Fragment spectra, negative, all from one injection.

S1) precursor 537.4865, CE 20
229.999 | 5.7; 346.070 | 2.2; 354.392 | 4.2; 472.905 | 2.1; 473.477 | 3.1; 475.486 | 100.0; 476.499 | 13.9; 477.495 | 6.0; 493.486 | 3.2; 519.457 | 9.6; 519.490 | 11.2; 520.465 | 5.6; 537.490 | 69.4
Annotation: Best ion formula, uncertain: C34H65O4-. Estimated probability 0.51. RT 307 s.
Fragment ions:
475.486 C33H63O- (loss of CH2O3)
537.490 precursor
Candidates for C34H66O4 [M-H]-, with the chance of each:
tetratriacontanedioic acid, O=C(O)CCCCCCCCCCCCCCCCCCCCCCCCCCCCCCCCC(=O)O, p=34%
other, p=66%

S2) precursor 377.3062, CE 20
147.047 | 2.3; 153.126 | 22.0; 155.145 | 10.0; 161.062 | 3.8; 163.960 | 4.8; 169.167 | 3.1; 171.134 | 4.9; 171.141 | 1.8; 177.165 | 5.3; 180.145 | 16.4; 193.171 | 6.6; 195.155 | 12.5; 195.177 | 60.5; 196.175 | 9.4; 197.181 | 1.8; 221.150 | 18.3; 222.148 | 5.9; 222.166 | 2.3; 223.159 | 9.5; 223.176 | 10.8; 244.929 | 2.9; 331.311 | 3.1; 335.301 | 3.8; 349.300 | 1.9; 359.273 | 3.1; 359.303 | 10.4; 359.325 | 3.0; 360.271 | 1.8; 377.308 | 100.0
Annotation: Best ion formula, uncertain: C24H41O3-. RT 305 s.

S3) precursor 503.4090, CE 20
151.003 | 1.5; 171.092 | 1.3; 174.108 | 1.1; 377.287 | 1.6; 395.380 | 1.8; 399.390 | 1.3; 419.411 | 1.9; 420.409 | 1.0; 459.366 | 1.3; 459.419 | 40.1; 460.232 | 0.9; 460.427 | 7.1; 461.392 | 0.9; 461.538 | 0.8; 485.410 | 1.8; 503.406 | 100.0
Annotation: Losses from the precursor: CO2 to 459.419. Tentative formulas, best first: C32H55O4-, score 0.36. RT 307 s.

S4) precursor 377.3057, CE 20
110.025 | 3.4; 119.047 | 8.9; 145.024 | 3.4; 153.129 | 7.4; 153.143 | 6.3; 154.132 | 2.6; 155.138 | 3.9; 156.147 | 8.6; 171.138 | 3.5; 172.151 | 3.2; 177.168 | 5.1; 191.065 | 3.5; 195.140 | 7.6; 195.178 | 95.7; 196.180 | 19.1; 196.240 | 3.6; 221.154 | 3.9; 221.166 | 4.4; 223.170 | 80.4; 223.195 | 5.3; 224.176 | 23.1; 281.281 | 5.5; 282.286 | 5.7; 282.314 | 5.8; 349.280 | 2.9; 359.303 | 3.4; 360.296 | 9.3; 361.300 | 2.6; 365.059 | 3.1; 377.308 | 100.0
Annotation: Best ion formula, uncertain: C24H41O3-. RT 308 s.

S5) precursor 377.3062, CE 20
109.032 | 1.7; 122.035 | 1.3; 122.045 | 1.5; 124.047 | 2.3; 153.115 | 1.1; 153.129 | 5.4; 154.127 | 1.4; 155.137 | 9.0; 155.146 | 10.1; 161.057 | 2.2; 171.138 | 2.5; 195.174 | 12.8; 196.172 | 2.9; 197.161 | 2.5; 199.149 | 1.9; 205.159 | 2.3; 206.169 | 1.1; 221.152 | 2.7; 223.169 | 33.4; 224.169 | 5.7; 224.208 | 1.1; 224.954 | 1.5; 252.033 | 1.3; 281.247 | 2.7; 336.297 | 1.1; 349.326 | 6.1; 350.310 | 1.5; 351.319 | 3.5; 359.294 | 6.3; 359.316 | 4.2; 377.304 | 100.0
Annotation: Best ion formula, uncertain: C24H41O3-. A better scan would help confirm this. RT 304 s.

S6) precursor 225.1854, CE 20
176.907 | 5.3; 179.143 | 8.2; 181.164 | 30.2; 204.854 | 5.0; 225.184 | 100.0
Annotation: Ion C14H25O2-, likely [M-H]- of C14H26O2; structure open. RT 303 s.

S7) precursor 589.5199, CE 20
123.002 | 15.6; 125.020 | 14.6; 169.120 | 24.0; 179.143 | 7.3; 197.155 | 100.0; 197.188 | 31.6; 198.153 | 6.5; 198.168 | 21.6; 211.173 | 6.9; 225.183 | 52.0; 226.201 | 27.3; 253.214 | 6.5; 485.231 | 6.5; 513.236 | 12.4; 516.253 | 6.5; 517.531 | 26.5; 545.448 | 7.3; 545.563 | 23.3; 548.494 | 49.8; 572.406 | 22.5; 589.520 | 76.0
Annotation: Best ion formula, uncertain: C38H69O4-. Some main peaks are unassigned, so the spectrum may be mixed. RT 306 s.

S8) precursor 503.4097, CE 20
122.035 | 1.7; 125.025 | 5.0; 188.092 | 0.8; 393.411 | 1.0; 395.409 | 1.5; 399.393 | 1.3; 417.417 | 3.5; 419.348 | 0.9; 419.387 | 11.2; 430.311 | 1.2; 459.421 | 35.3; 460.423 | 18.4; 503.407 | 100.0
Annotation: Losses from the precursor: CO2 to 459.421. Fragments with one fitting formula: 125.025 C6H5O3-. RT 305 s.

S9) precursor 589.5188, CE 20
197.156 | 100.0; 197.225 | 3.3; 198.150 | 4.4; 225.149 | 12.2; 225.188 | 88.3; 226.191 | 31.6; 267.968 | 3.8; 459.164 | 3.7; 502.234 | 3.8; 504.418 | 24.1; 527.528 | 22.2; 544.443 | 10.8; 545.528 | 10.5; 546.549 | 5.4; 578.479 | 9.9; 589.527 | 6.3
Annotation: Best ion formula, uncertain: C38H69O4-. A better scan would help confirm this. RT 304 s.

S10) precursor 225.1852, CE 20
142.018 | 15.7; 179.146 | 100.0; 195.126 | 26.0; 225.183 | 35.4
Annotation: Best ion formula, uncertain: C14H25O2-. Possibly formed in the source. RT 307 s.

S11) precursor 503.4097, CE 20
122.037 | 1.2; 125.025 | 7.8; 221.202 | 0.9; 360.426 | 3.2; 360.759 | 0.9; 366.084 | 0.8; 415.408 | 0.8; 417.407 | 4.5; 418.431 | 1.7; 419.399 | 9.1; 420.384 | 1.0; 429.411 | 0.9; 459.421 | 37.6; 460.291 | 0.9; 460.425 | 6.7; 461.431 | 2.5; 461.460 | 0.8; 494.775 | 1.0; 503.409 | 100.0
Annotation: Losses from the precursor: CO2 to 459.421, C3H2O3 to 417.407. Tentative formulas, best first: C32H55O4-, score 0.51. If right, neutral C32H56O4, [M-H]-. If C32H55O4-: fragment formulas: 459.421 C31H55O2-, 417.407 C29H53O-, 125.025 C6H5O3-. RT 306 s.

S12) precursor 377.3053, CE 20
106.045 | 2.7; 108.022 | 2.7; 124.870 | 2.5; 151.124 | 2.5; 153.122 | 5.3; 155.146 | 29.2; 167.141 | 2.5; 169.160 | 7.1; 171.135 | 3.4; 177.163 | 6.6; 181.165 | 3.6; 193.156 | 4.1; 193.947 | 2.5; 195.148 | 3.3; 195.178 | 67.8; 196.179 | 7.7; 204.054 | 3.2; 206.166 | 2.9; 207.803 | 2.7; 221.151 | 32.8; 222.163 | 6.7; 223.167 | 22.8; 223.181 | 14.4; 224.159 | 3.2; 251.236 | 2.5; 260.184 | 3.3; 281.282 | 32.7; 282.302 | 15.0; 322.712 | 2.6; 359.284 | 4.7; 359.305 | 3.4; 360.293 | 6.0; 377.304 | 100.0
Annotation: The ion is C24H41O3-. A better scan would help confirm this. Some main peaks are unassigned, so the spectrum may be mixed. RT 308 s.

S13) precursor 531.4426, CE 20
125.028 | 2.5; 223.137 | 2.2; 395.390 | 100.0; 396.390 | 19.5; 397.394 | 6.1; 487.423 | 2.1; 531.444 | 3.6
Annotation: Best ion formula, uncertain: C34H59O4-. The call may need more than this one scan. Estimated probability 0.70. RT 308 s.
Fragment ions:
395.390 C26H51O2-
531.444 precursor

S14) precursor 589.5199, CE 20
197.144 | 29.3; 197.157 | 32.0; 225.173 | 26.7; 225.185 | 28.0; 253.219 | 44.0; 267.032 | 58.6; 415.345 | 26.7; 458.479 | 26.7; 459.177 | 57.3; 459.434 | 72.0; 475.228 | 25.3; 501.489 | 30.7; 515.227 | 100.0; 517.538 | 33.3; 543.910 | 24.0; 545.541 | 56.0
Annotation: Best ion formula, uncertain: C38H69O4-. Some main peaks are unassigned, so the spectrum may be mixed. RT 306 s.

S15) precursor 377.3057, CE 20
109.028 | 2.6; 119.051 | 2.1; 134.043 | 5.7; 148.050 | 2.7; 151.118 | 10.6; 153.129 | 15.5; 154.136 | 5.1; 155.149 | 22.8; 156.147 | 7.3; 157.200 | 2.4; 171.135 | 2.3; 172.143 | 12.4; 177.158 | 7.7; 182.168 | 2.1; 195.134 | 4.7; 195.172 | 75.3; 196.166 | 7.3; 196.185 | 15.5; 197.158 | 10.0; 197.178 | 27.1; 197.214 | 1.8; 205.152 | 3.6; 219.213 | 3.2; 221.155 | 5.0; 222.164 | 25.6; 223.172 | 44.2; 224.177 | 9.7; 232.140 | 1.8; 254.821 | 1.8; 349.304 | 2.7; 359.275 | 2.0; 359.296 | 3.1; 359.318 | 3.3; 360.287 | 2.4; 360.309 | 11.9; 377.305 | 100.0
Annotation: Best ion formula, uncertain: C24H41O3-. RT 309 s.

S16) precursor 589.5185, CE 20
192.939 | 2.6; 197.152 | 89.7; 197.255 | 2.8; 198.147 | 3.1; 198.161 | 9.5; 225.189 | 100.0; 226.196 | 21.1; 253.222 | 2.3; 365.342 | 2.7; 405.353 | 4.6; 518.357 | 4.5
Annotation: Best ion formula, uncertain: C38H69O4-. A better scan would help confirm this. Some main peaks are unassigned, so the spectrum may be mixed. RT 302 s.

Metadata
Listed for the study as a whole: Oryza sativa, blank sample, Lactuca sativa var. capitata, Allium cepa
Instrument: Waters Xevo G2 Q-Tof
Sample: tissue: shoot system; organism: Houttuynia cordata
Study: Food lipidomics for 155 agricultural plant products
